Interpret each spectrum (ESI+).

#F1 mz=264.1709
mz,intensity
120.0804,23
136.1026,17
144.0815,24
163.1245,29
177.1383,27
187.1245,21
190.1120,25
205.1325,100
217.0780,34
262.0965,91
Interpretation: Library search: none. No confident formula. Fragments with one fitting formula: 144.0815 C10H10N+. Observed at 2.9 min.

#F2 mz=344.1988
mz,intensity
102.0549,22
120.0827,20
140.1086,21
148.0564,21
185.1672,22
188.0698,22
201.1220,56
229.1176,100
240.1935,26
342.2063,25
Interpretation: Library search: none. No confident formula. Fragments with one fitting formula: 140.1086 C8H14NO+, 102.0549 C4H8NO2+. Observed at 3.1 min.

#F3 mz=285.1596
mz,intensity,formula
103.0554,100,C8H7+ loss of C9H14N2O2
107.0478,19,
122.0979,52,C8H12N+ loss of C9H9NO2
123.0914,82,C7H11N2+ loss of C10H10O2
130.0661,16,C9H8N+ loss of C8H13NO2
131.0465,26,
137.1074,84,C8H13N2+ loss of C9H8O2
139.1250,25,
195.1080,14,
285.1587,53,precursor
Interpretation: Likely formula C17H20N2O2 ([M+H]+, ion C17H21N2O2+). Observed at 3.1 min.
Chance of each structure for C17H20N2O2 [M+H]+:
  tropicamide, CCN(Cc1ccncc1)C(=O)C(CO)c1ccccc1: 18%
  something else: 82%

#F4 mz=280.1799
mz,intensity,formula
115.0581,6,
117.0699,6,C9H9+ loss of C9H13N3
122.0968,5,C8H12N+ loss of C10H10N2
137.1083,35,C8H13N2+ loss of C10H9N
138.1153,43,
139.1212,13,
144.0805,100,C10H10N+ loss of C8H12N2
145.0882,6,
151.1218,6,
161.1034,5,
Interpretation: Likely formula C18H21N3 ([M+H]+, ion C18H22N3+). Observed at 3.2 min.

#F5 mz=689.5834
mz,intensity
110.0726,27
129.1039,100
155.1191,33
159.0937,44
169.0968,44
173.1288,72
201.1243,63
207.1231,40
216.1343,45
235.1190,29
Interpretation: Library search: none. No confident formula. Fragments with one fitting formula: 129.1039 C6H13N2O+. Observed at 4.3 min.

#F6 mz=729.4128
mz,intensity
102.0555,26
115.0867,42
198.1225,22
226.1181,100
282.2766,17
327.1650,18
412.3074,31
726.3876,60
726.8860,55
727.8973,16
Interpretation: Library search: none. No confident formula. Fragments with one fitting formula: 115.0867 C5H11N2O+, 102.0555 C4H8NO2+. Observed at 5.9 min.

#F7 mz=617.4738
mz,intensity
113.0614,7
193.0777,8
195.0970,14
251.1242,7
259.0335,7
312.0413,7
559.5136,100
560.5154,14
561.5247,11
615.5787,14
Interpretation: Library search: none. No confident formula. Fragments with one fitting formula: 113.0614 C6H9O2+. Observed at 10.5 min.

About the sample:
Source: Bacillus subtilis
Acquired on: maXis
Study design: Bacillus subtilis EA-CB0015 morphotype strains (ML, S, T, and the combined MLDT) were compared with the wild type. Intracellular and extracellular methanol-water extracts were profiled by LC-MS/MS to see how metabolite profiles differ between morphotypes.
Sample: strain: EA-CB0015; genotype: morphotype S
Project: Morphotypes of Bacillus subtilis EA-CB0015
Tags: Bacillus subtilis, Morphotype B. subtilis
